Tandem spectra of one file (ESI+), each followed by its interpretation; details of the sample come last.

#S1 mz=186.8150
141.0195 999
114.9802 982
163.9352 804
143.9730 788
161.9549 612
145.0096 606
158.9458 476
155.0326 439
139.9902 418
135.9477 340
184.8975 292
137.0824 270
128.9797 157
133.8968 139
Likely inorganic or metal-containing ion. (p = 0.65). RT = 19.4 min

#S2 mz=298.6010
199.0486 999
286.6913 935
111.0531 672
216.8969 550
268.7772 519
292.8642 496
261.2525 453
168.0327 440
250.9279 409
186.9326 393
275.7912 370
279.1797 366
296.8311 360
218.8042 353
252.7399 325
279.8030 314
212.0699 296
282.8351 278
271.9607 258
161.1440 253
Likely inorganic or metal-containing ion. (p = 0.65). RT = 17.8 min

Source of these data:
Sample origin: Fungi
MS platform: amaZon X
Preparation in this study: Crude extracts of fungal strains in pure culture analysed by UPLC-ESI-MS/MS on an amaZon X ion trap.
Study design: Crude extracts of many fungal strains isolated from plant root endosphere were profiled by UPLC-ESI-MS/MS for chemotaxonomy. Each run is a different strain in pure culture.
Method: UPLC-ESI-MS/MS, amaZon X
Setting: root endosphere isolate
Material: crude extract of pure fungal culture
Project: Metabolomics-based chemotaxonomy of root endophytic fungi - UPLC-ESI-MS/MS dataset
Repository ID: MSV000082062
